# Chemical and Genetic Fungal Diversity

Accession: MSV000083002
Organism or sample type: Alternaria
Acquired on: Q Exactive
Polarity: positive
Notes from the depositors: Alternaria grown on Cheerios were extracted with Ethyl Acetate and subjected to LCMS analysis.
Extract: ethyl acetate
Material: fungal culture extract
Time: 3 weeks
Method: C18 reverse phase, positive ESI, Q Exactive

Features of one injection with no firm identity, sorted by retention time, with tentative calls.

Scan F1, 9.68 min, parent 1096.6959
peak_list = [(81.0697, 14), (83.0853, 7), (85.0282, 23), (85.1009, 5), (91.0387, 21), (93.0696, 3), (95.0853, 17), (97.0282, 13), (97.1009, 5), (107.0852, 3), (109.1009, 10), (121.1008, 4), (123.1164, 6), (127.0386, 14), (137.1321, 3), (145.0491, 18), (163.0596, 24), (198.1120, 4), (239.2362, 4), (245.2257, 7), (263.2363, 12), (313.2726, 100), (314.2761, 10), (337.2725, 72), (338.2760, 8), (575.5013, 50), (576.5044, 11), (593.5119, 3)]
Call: Low-mass fragments fit 145.0491 C6H9O4+, 127.0386 C6H7O3+, 123.1164 C9H15+, 109.1009 C8H13+, 97.1009 C7H13+, 97.0282 C5H5O2+, 95.0853 C7H11+, 91.0387 C3H7O3+, 85.1009 C6H13+, 85.0282 C4H5O2+, 83.0853 C6H11+, 81.0697 C6H9+.

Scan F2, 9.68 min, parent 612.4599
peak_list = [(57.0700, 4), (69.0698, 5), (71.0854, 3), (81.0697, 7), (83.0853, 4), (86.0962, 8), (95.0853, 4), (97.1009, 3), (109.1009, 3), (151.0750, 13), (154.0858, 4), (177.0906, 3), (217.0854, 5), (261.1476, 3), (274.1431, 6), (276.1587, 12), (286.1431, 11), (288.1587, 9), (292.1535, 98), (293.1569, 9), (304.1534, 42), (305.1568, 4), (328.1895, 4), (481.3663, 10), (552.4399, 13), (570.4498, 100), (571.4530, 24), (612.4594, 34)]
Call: Tentative formulas, best first: C38H62NO5+ (87% of fragment height). Under C38H62NO5+: main product ions: 570.4498 C36H60NO4+, 552.4399 C36H58NO3+, 481.3663 C32H49O3+, 304.1534 C17H22NO4+, 292.1535 C16H22NO4+, 288.1587 C17H22NO3+, 286.1431 C17H20NO3+, 276.1587 C16H22NO3+, 274.1431 C16H20NO3+, 217.0854 C13H13O3+, 154.0858 C8H12NO2+, 151.0750 C9H11O2+, 95.0853 C7H11+, 81.0697 C6H9+, 69.0698 C5H9+, 57.0700 C4H9+. Neutral losses: C2H2O to 570.4498, C2H4O2 to 552.4399.

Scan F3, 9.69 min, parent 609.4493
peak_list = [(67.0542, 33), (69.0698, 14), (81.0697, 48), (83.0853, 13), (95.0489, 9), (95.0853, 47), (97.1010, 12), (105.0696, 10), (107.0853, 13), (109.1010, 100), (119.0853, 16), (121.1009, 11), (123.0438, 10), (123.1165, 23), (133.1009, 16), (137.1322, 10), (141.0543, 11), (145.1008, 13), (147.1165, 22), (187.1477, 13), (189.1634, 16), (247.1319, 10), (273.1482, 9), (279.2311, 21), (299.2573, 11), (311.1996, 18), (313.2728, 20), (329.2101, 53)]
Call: Ion C39H61O5+, likely [M+H]+ of C39H60O5; structure open.
Peaks: 67.0542: C5H7+; 69.0698: C5H9+; 81.0697: C6H9+; 83.0853: C6H11+; 95.0489: C6H7O+; 95.0853: C7H11+; 97.1010: C7H13+; 105.0696: C8H9+; 107.0853: C8H11+; 109.1010: C8H13+; 119.0853: C9H11+; 123.0438: C7H7O2+; 123.1165: C9H15+; 133.1009: C10H13+; 137.1322: C10H17+; 141.0543: C7H9O3+; 145.1008: C11H13+; 147.1165: C11H15+; 187.1477: C14H19+; 189.1634: C14H21+; 247.1319: C15H19O3+; 273.1482: C17H21O3+; 279.2311: C18H31O2+; 299.2573: C18H35O3+; 311.1996: C21H27O2+; 313.2728: C19H37O3+; 329.2101: C21H29O3+

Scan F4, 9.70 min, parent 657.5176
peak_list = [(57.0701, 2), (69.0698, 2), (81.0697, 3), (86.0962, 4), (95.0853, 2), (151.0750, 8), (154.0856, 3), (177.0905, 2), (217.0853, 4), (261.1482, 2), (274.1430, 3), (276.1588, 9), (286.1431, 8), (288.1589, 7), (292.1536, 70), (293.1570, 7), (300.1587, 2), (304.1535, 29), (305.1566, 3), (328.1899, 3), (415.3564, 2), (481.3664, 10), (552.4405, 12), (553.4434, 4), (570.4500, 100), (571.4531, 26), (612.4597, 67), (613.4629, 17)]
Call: Tentative formulas, best first: C40H69N2O5+ (82% of fragment height). Neutral losses: C2H7N to 612.4597.

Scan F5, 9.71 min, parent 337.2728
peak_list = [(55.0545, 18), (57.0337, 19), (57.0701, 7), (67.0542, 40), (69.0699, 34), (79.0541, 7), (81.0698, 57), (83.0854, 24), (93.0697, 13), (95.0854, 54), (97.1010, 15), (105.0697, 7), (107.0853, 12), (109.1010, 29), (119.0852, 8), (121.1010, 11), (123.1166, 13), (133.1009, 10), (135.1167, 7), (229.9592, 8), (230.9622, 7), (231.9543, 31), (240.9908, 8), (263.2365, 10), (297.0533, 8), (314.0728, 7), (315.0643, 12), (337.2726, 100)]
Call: A weak lead: MG 18:2, C21H38O4, [M+H-H2O]+.
Peaks: 55.0545: C4H7+; 57.0337: C3H5O+; 57.0701: C4H9+; 67.0542: C5H7+; 69.0699: C5H9+; 79.0541: C6H7+; 81.0698: C6H9+; 83.0854: C6H11+; 93.0697: C7H9+; 95.0854: C7H11+; 97.1010: C7H13+; 105.0697: C8H9+; 107.0853: C8H11+; 109.1010: C8H13+; 119.0852: C9H11+; 123.1166: C9H15+; 133.1009: C10H13+; 135.1167: C10H15+; 263.2365: C18H31O+ (C3H6O2 lost); 337.2726: precursor

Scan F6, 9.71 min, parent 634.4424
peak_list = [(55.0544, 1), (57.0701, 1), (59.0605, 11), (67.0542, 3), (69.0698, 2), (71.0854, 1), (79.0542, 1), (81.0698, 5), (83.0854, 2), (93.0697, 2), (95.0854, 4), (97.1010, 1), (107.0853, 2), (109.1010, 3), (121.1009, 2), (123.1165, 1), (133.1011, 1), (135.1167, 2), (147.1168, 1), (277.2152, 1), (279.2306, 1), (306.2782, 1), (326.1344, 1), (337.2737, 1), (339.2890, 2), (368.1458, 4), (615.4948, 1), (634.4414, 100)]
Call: Low-mass fragments fit 147.1168 C11H15+, 135.1167 C10H15+, 133.1011 C10H13+, 123.1165 C9H15+, 109.1010 C8H13+, 107.0853 C8H11+, 97.1010 C7H13+, 95.0854 C7H11+, 93.0697 C7H9+, 83.0854 C6H11+, 81.0698 C6H9+, 79.0542 C6H7+, 71.0854 C5H11+, 69.0698 C5H9+, 67.0542 C5H7+, 59.0605 C2H7N2+, 57.0701 C4H9+, 55.0544 C4H7+.

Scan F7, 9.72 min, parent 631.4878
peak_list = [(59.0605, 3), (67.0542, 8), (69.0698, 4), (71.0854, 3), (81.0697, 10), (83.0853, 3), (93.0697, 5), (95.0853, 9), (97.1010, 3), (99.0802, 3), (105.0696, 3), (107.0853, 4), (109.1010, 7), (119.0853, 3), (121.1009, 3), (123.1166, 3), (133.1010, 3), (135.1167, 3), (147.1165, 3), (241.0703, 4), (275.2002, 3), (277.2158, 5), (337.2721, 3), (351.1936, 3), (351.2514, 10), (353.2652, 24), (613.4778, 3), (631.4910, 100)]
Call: Best ion formula, uncertain: C37H68NaO6+.
Peaks: 67.0542: C5H7+; 69.0698: C5H9+; 71.0854: C5H11+; 81.0697: C6H9+; 83.0853: C6H11+; 93.0697: C7H9+; 95.0853: C7H11+; 97.1010: C7H13+; 99.0802: C6H11O+; 105.0696: C8H9+; 107.0853: C8H11+; 109.1010: C8H13+; 119.0853: C9H11+; 123.1166: C9H15+; 133.1010: C10H13+; 135.1167: C10H15+; 147.1165: C11H15+; 275.2002: C18H27O2+; 277.2158: C18H29O2+; 337.2721: C21H37O3+; 351.2514: C21H35O4+; 353.2652: C19H38NaO4+; 613.4778: C37H66NaO5+ (H2O lost); 631.4910: precursor

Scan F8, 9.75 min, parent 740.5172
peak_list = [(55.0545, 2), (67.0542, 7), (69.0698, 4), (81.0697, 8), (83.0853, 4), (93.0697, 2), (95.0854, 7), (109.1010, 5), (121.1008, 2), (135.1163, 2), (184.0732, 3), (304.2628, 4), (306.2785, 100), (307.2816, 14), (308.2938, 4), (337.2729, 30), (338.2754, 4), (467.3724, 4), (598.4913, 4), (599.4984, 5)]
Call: Ion C41H75NO8P+, likely [M+H]+ of C41H74NO8P; structure open. Class: Glycerophospholipids.
Peaks: 67.0542: C5H7+; 81.0697: C6H9+; 83.0853: C6H11+; 95.0854: C7H11+; 109.1010: C8H13+; 304.2628: C20H34NO+; 306.2785: C20H36NO+; 337.2729: C21H37O3+; 467.3724: C28H51O5+
Candidates for C41H74NO8P [M+H]+, with the chance of each: LNAPE 18:2/N-18:2, CCCCCC=CCC=CCCCCCCCC(=O)NCCOP(=O)(O)OCC(O)COC(=O)CCCCCCCC=CCC=CCCCCC: 0.30; none of these: 0.70

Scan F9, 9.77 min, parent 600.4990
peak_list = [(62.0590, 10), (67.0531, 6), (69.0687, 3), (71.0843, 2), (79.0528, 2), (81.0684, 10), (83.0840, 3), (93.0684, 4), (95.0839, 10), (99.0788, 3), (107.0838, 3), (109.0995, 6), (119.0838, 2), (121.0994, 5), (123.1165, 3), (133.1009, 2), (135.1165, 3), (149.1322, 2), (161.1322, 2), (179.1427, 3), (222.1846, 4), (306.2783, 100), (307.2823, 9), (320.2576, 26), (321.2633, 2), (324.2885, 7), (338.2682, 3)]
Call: Tentative formulas, best first: C38H66NO4+ (48% of fragment height).

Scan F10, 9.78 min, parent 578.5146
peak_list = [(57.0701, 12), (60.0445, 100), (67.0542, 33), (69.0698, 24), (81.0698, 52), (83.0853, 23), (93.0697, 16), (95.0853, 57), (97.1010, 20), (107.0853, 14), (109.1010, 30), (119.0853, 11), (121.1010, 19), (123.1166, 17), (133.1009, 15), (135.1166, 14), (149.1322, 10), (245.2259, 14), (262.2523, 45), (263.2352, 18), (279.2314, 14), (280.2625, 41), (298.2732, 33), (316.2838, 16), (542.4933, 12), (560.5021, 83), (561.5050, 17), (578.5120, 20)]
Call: Ion C36H68NO4+, likely [M+H]+ of C36H67NO4; structure open.
Peaks: 57.0701: C4H9+; 60.0445: C2H6NO+; 67.0542: C5H7+; 69.0698: C5H9+; 81.0698: C6H9+; 83.0853: C6H11+; 93.0697: C7H9+; 95.0853: C7H11+; 97.1010: C7H13+; 107.0853: C8H11+; 109.1010: C8H13+; 119.0853: C9H11+; 123.1166: C9H15+; 133.1009: C10H13+; 135.1166: C10H15+; 149.1322: C11H17+; 245.2259: C18H29+; 262.2523: C18H32N+; 279.2314: C18H31O2+; 280.2625: C18H34NO+; 298.2732: C18H36NO2+; 316.2838: C18H38NO3+; 542.4933: C36H64NO2+ (2 H2O lost); 560.5021: C36H66NO3+ (H2O lost); 578.5120: precursor

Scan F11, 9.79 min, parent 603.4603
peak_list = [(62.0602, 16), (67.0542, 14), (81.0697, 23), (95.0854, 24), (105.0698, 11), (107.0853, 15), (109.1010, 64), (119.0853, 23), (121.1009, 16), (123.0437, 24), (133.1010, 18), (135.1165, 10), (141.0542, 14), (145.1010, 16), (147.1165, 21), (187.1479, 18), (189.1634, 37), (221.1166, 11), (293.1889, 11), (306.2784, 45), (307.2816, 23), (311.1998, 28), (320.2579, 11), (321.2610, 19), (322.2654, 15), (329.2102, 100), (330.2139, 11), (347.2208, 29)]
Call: Best ion formula, uncertain: C37H63O6+.
Peaks: 67.0542: C5H7+; 81.0697: C6H9+; 95.0854: C7H11+; 105.0698: C8H9+; 107.0853: C8H11+; 109.1010: C8H13+; 119.0853: C9H11+; 123.0437: C7H7O2+; 133.1010: C10H13+; 135.1165: C10H15+; 141.0542: C7H9O3+; 145.1010: C11H13+; 147.1165: C11H15+; 187.1479: C14H19+; 189.1634: C14H21+; 221.1166: C13H17O3+; 293.1889: C21H25O+; 311.1998: C21H27O2+; 322.2654: C24H34+•; 329.2102: C21H29O3+; 347.2208: C21H31O4+

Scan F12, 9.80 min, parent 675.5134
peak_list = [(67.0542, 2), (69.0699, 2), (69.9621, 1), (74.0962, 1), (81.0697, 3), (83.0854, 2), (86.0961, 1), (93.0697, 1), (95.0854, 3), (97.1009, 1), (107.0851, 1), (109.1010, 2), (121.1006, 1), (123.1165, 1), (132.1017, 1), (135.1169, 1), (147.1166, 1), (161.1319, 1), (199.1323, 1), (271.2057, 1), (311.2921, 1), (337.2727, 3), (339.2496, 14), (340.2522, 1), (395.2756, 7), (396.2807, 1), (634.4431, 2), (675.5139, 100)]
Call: Best ion formula, uncertain: C39H72NaO7+.
Peaks: 67.0542: C5H7+; 69.0699: C5H9+; 81.0697: C6H9+; 83.0854: C6H11+; 93.0697: C7H9+; 95.0854: C7H11+; 97.1009: C7H13+; 107.0851: C8H11+; 109.1010: C8H13+; 123.1165: C9H15+; 135.1169: C10H15+; 147.1166: C11H15+; 161.1319: C12H17+; 199.1323: C11H19O3+; 271.2057: C19H27O+; 337.2727: C21H37O3+; 339.2496: C18H36NaO4+; 395.2756: C21H40NaO5+; 675.5139: precursor

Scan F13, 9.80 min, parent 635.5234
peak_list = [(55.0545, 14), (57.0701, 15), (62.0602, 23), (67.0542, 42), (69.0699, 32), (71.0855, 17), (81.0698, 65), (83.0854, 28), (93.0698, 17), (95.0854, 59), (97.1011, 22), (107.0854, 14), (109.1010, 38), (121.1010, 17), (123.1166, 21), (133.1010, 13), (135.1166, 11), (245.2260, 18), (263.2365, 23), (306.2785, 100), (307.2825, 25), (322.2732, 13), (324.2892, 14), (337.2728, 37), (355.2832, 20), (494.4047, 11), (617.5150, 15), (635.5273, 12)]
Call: Best ion formula, uncertain: C39H71O6+. Another ion of the same compound would help confirm this.
Peaks: 55.0545: C4H7+; 57.0701: C4H9+; 67.0542: C5H7+; 69.0699: C5H9+; 71.0855: C5H11+; 81.0698: C6H9+; 83.0854: C6H11+; 93.0698: C7H9+; 95.0854: C7H11+; 97.1011: C7H13+; 107.0854: C8H11+; 109.1010: C8H13+; 123.1166: C9H15+; 133.1010: C10H13+; 135.1166: C10H15+; 245.2260: C18H29+; 263.2365: C18H31O+; 337.2728: C21H37O3+; 355.2832: C21H39O4+; 617.5150: C39H69O5+ (H2O lost); 635.5273: precursor

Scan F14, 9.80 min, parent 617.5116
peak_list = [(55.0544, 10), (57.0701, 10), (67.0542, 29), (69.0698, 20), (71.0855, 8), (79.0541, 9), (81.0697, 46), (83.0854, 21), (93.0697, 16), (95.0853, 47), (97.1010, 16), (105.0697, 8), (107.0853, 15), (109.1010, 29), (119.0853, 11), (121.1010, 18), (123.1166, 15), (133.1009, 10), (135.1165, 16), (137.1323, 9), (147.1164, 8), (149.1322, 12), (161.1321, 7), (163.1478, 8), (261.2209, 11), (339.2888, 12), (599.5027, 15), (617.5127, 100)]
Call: Best ion formula, uncertain: C39H69O5+.
Peaks: 55.0544: C4H7+; 57.0701: C4H9+; 67.0542: C5H7+; 69.0698: C5H9+; 71.0855: C5H11+; 79.0541: C6H7+; 81.0697: C6H9+; 83.0854: C6H11+; 93.0697: C7H9+; 95.0853: C7H11+; 97.1010: C7H13+; 105.0697: C8H9+; 107.0853: C8H11+; 109.1010: C8H13+; 119.0853: C9H11+; 123.1166: C9H15+; 133.1009: C10H13+; 135.1165: C10H15+; 137.1323: C10H17+; 147.1164: C11H15+; 149.1322: C11H17+; 161.1321: C12H17+; 163.1478: C12H19+; 261.2209: C18H29O+; 339.2888: C21H39O3+; 599.5027: C39H67O4+ (H2O lost); 617.5127: precursor

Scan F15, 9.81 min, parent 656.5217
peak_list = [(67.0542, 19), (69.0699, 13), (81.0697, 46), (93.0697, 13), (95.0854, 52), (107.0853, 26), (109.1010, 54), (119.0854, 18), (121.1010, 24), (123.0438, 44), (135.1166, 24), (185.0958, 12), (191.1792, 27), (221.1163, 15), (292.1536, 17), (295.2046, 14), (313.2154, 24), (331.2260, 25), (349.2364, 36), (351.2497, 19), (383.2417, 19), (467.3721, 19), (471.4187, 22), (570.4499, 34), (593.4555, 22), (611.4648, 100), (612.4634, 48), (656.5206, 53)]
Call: Tentative formulas, best first: C41H70NO5+ (86% of fragment height). Neutral losses: C2H7N to 611.4648. Low-mass fragments fit 135.1166 C10H15+, 123.0438 C7H7O2+, 119.0854 C9H11+, 109.1010 C8H13+, 107.0853 C8H11+, 95.0854 C7H11+, 93.0697 C7H9+, 81.0697 C6H9+, 69.0699 C5H9+, 67.0542 C5H7+.

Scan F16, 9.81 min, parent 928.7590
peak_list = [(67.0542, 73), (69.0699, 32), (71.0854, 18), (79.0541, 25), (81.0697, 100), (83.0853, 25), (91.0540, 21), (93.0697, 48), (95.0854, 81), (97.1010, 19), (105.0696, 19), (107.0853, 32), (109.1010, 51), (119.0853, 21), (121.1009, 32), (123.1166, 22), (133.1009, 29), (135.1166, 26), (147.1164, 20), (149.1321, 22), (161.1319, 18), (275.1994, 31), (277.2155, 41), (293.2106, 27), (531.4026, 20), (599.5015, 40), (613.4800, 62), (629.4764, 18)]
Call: Best ion formula, uncertain: C57H102NO8+.
Peaks: 67.0542: C5H7+; 69.0699: C5H9+; 71.0854: C5H11+; 79.0541: C6H7+; 81.0697: C6H9+; 83.0853: C6H11+; 91.0540: C7H7+; 93.0697: C7H9+; 95.0854: C7H11+; 97.1010: C7H13+; 105.0696: C8H9+; 107.0853: C8H11+; 109.1010: C8H13+; 119.0853: C9H11+; 123.1166: C9H15+; 133.1009: C10H13+; 135.1166: C10H15+; 147.1164: C11H15+; 149.1321: C11H17+; 161.1319: C12H17+; 275.1994: C18H27O2+; 277.2155: C18H29O2+; 293.2106: C18H29O3+; 531.4026: C33H55O5+; 599.5015: C39H67O4+; 613.4800: C39H65O5+; 629.4764: C39H65O6+

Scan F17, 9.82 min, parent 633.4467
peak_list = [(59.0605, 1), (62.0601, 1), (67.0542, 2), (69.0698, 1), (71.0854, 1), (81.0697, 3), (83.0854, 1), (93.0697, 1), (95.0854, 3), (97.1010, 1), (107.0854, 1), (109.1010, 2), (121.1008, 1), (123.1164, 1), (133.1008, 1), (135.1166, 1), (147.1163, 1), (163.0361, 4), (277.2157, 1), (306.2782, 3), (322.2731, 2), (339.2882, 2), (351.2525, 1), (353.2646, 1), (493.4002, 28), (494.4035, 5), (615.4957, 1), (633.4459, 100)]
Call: Best ion formula, uncertain: C39H62NaO5+. A better scan would help confirm this.
Peaks: 67.0542: C5H7+; 69.0698: C5H9+; 81.0697: C6H9+; 83.0854: C6H11+; 93.0697: C7H9+; 95.0854: C7H11+; 107.0854: C8H11+; 109.1010: C8H13+; 163.0361: C7H8NaO3+; 339.2882: C21H39O3+; 493.4002: C32H54NaO2+; 633.4459: precursor

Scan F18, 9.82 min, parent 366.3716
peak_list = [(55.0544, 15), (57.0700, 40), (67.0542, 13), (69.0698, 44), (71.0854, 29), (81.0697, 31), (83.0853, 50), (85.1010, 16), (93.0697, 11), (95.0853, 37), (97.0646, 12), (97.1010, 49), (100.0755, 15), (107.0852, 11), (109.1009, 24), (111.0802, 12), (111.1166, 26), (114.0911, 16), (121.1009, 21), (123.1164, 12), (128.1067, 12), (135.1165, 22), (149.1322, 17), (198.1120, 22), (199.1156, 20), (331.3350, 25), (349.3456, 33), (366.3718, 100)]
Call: Ion C24H48NO+, likely [M+H]+ of C24H47NO; structure open. Class: Fatty Acyls.
Peaks: 55.0544: C4H7+; 57.0700: C4H9+; 67.0542: C5H7+; 69.0698: C5H9+; 71.0854: C5H11+; 81.0697: C6H9+; 83.0853: C6H11+; 85.1010: C6H13+; 93.0697: C7H9+; 95.0853: C7H11+; 97.0646: C6H9O+; 97.1010: C7H13+; 100.0755: C5H10NO+; 107.0852: C8H11+; 109.1009: C8H13+; 111.0802: C7H11O+; 111.1166: C8H15+; 114.0911: C6H12NO+; 123.1164: C9H15+; 128.1067: C7H14NO+; 135.1165: C10H15+; 149.1322: C11H17+; 331.3350: C24H43+ (H2O + NH3 lost); 349.3456: C24H45O+ (NH3 lost); 366.3718: precursor

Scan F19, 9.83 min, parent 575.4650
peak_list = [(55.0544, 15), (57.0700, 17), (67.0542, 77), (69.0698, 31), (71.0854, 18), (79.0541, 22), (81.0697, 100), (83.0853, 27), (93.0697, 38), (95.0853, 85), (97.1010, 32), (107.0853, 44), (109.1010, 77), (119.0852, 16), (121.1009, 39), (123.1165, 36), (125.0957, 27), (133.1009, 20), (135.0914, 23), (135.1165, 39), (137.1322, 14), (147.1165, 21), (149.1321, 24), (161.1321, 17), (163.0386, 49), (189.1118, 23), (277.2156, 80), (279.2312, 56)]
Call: Best ion formula, uncertain: C36H63O5+.
Peaks: 55.0544: C4H7+; 57.0700: C4H9+; 67.0542: C5H7+; 69.0698: C5H9+; 71.0854: C5H11+; 79.0541: C6H7+; 81.0697: C6H9+; 83.0853: C6H11+; 93.0697: C7H9+; 95.0853: C7H11+; 97.1010: C7H13+; 107.0853: C8H11+; 109.1010: C8H13+; 119.0852: C9H11+; 123.1165: C9H15+; 125.0957: C8H13O+; 133.1009: C10H13+; 135.1165: C10H15+; 137.1322: C10H17+; 147.1165: C11H15+; 149.1321: C11H17+; 161.1321: C12H17+; 163.0386: C9H7O3+; 189.1118: C9H17O4+; 277.2156: C18H29O2+; 279.2312: C18H31O2+
